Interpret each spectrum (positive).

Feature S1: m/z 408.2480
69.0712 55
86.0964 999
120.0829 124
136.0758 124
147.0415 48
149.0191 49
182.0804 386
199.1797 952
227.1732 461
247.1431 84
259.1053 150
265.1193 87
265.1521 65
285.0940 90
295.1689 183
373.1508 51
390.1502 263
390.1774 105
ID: [M+H]+ of C21H33N3O5; a weak lead is Ile-Ile-Tyr, CCC(C)C(N)C(=O)NC(C(=O)NC(Cc1ccc(O)cc1)C(=O)O)C(C)CC or something close to it. Likely class: Polypeptides. RT 9.5 min.
Peak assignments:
- m/z 295.1689 C20H23O2+ (loss of CH11N3O3)
- m/z 265.1193 C13H17N2O4+ (loss of C8H17NO)
- m/z 247.1431 C14H19N2O2+ (loss of C7H15NO3)
- m/z 199.1797 C11H23N2O+
- m/z 182.0804 C9H12NO3+
- m/z 149.0191 C3H5N2O5+
- m/z 136.0758 C8H10NO+
- m/z 86.0964 C5H12N+
Possible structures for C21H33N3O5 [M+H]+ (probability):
- Ile-Ile-Tyr, CCC(C)C(N)C(=O)NC(C(=O)NC(Cc1ccc(O)cc1)C(=O)O)C(C)CC, p=0.07
- Ile-Leu-Tyr, CCC(C)C(N)C(=O)NC(CC(C)C)C(=O)NC(Cc1ccc(O)cc1)C(=O)O, p=0.07
- Leu-Leu-Tyr, CC(C)CC(N)C(=O)NC(CC(C)C)C(=O)NC(Cc1ccc(O)cc1)C(=O)O, p=0.06
- Leu-Ile-Tyr, CCC(C)C(NC(=O)C(N)CC(C)C)C(=O)NC(Cc1ccc(O)cc1)C(=O)O, p=0.06
- other, p=0.74

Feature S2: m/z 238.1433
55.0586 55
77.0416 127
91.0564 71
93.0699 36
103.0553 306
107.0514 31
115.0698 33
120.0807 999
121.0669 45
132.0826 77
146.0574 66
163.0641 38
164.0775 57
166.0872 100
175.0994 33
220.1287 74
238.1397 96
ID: Formula candidates: C13H20NO3+ 0.54. If right, neutral C13H19NO3, [M+H]+. Assuming C13H20NO3+: assigned ions: 166.0872 C9H12NO2+, 120.0807 C8H10N+, 103.0553 C8H7+. RT 9.6 min.

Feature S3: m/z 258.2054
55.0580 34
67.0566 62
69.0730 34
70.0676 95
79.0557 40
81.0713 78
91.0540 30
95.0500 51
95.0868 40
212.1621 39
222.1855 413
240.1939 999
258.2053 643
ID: Ion formula C14H28NO3+; adduct and structure open. A better scan would help confirm this. RT 9.5 min.

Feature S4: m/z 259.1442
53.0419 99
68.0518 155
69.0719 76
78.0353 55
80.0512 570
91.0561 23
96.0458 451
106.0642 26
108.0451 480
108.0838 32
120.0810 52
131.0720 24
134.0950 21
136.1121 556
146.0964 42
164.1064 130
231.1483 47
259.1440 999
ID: Small ions: 146.0964 C10H12N+, 136.1121 C9H14N+, 120.0810 C8H10N+, 108.0451 C6H6NO+. RT 9.6 min.

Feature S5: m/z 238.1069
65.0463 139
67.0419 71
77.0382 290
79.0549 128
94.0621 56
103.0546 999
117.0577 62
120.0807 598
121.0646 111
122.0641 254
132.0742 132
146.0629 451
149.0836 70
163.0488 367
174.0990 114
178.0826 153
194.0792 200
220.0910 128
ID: Ion C12H16NO4+, likely [M+H]+ of C12H15NO4; structure open. RT 9.6 min.
Peak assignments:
- m/z 121.0646 C8H9O+ (loss of C4H7NO3)
- m/z 120.0807 C8H10N+ (loss of C4H6O4)
- m/z 103.0546 C8H7+ (loss of C4H9NO4)
- m/z 79.0549 C6H7+ (loss of C6H9NO4)
- m/z 77.0382 C6H5+ (loss of C6H11NO4)
Possible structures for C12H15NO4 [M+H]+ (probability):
- N-lactoyl-phenylalanine, CC(O)C(=O)NC(Cc1ccccc1)C(=O)O, p=0.10
- methyl (2S)-2-(methoxycarbonylamino)-3-phenylpropanoate, COC(=O)NC(Cc1ccccc1)C(=O)OC, p=0.10
- other, p=0.80

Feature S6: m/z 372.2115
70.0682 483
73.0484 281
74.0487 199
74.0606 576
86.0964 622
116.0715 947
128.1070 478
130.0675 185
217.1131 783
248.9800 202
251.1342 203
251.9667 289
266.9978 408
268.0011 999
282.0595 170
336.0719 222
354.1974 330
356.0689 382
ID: Ion C17H30N3O6+, likely [M+H]+ of C17H29N3O6; structure open. RT 9.6 min.

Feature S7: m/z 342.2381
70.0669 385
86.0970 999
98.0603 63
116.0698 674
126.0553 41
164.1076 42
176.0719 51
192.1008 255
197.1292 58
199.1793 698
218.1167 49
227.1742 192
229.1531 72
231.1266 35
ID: [M+H]+ of C17H31N3O4; a weak lead is Ile-Ile-Pro, CCC(C)C(N)C(=O)NC(C(=O)N1CCCC1C(=O)O)C(C)CC or something close to it. RT 9.4 min.
Peak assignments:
- m/z 227.1742 C12H23N2O2+ (loss of C5H9NO2)
- m/z 199.1793 C11H23N2O+ (loss of C6H9NO3)
- m/z 197.1292 C10H17N2O2+ (loss of C7H15NO2)
- m/z 176.0719 C10H10NO2+ (loss of C7H22N2O2)
- m/z 164.1076 C10H14NO+ (loss of C7H18N2O3)
- m/z 126.0553 C6H8NO2+
- m/z 116.0698 C5H10NO2+
- m/z 98.0603 C5H8NO+
- m/z 86.0970 C5H12N+
Possible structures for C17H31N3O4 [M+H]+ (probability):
- Ile-Ile-Pro, CCC(C)C(N)C(=O)NC(C(=O)N1CCCC1C(=O)O)C(C)CC, p=0.12
- Ile-Leu-Pro, CCC(C)C(N)C(=O)NC(CC(C)C)C(=O)N1CCCC1C(=O)O, p=0.08
- Leu-Ile-Pro, CCC(C)C(NC(=O)C(N)CC(C)C)C(=O)N1CCCC1C(=O)O, p=0.05
- Leu-Leu-Pro, CC(C)CC(N)C(=O)NC(CC(C)C)C(=O)N1CCCC1C(=O)O, p=0.05
- other, p=0.70

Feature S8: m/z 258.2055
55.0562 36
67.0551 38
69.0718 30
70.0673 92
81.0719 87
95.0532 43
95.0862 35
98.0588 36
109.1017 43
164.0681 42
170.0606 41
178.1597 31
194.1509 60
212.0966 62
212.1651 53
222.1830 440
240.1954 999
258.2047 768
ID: Ion C14H28NO3+, likely [M+H]+ of C14H27NO3; structure open. A better scan would help confirm this. RT 9.5 min.
Peak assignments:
- m/z 258.2047 precursor
- m/z 240.1954 C14H26NO2+ (loss of H2O)
- m/z 212.1651 C12H22NO2+ (loss of C2H6O)
- m/z 109.1017 C8H13+ (loss of C6H15NO3)
Possible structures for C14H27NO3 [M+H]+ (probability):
- CC1NC(CCCCCCCC(=O)O)CCC1O, p=0.19
- other, p=0.81

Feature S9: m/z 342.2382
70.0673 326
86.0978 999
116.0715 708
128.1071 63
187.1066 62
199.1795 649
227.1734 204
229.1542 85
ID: Ion formula C17H32N3O4+; adduct and structure open. RT 9.5 min.

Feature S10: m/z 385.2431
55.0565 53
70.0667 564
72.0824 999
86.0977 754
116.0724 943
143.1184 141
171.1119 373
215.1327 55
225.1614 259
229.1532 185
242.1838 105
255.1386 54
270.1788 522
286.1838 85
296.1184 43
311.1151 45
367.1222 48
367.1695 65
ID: Ion formula C18H33N4O5+; adduct and structure open. A better scan would help confirm this. RT 9.6 min.

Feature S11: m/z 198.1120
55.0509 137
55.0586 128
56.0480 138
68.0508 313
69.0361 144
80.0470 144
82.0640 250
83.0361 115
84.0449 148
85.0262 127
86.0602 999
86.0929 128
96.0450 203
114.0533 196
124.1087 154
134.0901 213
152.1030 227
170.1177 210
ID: Best ion formula, uncertain: C10H16NO3+. The call may need more than this one scan. RT 9.6 min.

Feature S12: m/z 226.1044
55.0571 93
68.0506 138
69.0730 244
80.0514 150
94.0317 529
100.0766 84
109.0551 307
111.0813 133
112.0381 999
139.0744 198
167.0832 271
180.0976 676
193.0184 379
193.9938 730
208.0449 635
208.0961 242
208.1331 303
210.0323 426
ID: Small ions: 111.0813 C7H11O+, 100.0766 C5H10NO+, 68.0506 C4H6N+. RT 9.5 min.

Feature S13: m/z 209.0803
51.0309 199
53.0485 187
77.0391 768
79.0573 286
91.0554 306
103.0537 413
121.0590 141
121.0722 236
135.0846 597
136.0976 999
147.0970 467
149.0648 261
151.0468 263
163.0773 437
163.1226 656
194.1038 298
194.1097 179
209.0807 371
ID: Ion C11H13O4+, likely [M+H]+ of C11H12O4; structure open. Some main peaks are unassigned, so the spectrum may be mixed. RT 9.5 min.

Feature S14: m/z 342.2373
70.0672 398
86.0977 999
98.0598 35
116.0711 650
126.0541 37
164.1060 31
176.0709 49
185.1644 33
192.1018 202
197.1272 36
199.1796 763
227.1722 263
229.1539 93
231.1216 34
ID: Ion formula C17H32N3O4+; adduct and structure open. RT 9.4 min.

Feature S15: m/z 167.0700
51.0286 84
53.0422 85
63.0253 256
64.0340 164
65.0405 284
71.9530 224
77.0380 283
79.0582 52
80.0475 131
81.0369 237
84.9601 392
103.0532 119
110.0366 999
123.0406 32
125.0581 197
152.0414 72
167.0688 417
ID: Best ion formula, uncertain: C9H11O3+. A better scan would help confirm this. RT 9.5 min.

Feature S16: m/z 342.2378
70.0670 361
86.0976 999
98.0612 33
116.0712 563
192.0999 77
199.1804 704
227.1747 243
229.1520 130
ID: [M+H]+ of C17H31N3O4; a weak lead is Ile-Ile-Pro, CCC(C)C(N)C(=O)NC(C(=O)N1CCCC1C(=O)O)C(C)CC or something close to it. RT 9.5 min.
Peak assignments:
- m/z 227.1747 C12H23N2O2+ (loss of C5H9NO2)
- m/z 199.1804 C11H23N2O+ (loss of C6H9NO3)
- m/z 116.0712 C5H10NO2+
- m/z 86.0976 C5H12N+
Possible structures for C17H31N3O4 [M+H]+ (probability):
- Ile-Ile-Pro, CCC(C)C(N)C(=O)NC(C(=O)N1CCCC1C(=O)O)C(C)CC, p=0.13
- Ile-Leu-Pro, CCC(C)C(N)C(=O)NC(CC(C)C)C(=O)N1CCCC1C(=O)O, p=0.08
- Leu-Ile-Pro, CCC(C)C(NC(=O)C(N)CC(C)C)C(=O)N1CCCC1C(=O)O, p=0.05
- Leu-Leu-Pro, CC(C)CC(N)C(=O)NC(CC(C)C)C(=O)N1CCCC1C(=O)O, p=0.05
- other, p=0.69

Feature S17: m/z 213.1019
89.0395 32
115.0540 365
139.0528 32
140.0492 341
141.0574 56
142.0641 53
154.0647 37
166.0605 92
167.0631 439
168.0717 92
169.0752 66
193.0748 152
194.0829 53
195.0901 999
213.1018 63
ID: Ion C13H13N2O+, likely [M+H]+ of C13H12N2O; structure open. RT 9.5 min.

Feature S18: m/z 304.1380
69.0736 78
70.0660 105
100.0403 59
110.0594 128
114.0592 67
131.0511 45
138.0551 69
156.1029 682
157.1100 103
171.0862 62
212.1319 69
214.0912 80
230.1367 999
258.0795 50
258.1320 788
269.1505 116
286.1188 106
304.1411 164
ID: Ion C13H22NO7+, likely [M+H]+ of C13H21NO7; structure open. Likely class: Carboxylic acids and derivatives. RT 9.6 min.
Peak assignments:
- m/z 304.1411 precursor
- m/z 258.1320 C12H20NO5+ (loss of CH2O2)
- m/z 214.0912 C6H16NO7+ (loss of C7H6)
- m/z 156.1029 C8H14NO2+ (loss of C5H8O5)
- m/z 138.0551 C7H8NO2+ (loss of C6H14O5)
- m/z 110.0594 C6H8NO+ (loss of C7H14O6)
- m/z 100.0403 C4H6NO2+
- m/z 70.0660 C4H8N+

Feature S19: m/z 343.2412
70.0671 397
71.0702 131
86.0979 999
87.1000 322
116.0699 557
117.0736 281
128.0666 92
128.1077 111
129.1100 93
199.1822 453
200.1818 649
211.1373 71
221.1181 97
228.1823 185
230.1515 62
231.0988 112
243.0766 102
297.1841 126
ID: Best ion formula, uncertain: C17H32N3O4+. What was isolated is the M+1 isotope of that ion. RT 9.6 min.

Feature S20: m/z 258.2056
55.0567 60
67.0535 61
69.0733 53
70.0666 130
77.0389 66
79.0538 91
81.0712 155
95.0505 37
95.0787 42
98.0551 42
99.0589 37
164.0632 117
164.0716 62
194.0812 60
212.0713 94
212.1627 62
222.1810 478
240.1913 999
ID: Ion formula C14H28NO3+; adduct and structure open. A better scan would help confirm this. RT 9.5 min.

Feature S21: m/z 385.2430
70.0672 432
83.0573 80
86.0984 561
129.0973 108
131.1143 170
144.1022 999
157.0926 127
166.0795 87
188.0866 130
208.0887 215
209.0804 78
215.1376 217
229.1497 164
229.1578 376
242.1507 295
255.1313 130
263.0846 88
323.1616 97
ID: Ion C18H33N4O5+, likely [M+H]+ of C18H32N4O5; structure open. RT 9.5 min.
Peak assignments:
- m/z 242.1507 C11H20N3O3+ (loss of C7H13NO2)
- m/z 229.1578 C16H21O+ (loss of C2H12N4O4)
- m/z 215.1376 C10H19N2O3+ (loss of C8H14N2O2)
- m/z 209.0804 C11H13O4+ (loss of C7H20N4O)
- m/z 208.0887 C15H12O+•
- m/z 144.1022 C7H14NO2+

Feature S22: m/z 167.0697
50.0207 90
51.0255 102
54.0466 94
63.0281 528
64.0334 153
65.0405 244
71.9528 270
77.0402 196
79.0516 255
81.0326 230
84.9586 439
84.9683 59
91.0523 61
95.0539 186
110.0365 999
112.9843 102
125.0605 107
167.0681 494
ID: Ion formula C9H11O3+; adduct and structure open. A better scan would help confirm this. Some main peaks are unassigned, so the spectrum may be mixed. RT 9.5 min.

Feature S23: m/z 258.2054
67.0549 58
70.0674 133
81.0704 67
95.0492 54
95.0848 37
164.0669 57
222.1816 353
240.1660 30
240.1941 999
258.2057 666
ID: Ion formula C14H28NO3+; adduct and structure open. A better scan would help confirm this. RT 9.5 min.

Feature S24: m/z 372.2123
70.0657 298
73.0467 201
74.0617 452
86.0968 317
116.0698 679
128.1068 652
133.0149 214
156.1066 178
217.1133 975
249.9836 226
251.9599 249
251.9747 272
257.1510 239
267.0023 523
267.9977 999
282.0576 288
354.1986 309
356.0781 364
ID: Best ion formula, uncertain: C17H30N3O6+. Some main peaks are unassigned, so the spectrum may be mixed. RT 9.6 min.

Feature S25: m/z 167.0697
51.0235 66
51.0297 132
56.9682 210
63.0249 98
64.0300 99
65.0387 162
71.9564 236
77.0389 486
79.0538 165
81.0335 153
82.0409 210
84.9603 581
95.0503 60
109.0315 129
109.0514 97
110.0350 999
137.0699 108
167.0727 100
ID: Ion C9H11O3+, likely [M+H]+ of C9H10O3; structure open. RT 9.5 min.

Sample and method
Source given for the study: vinegar
Instrument: Agilent 5977B,  TripleTOF5600
Material: commercial vinegar
Study: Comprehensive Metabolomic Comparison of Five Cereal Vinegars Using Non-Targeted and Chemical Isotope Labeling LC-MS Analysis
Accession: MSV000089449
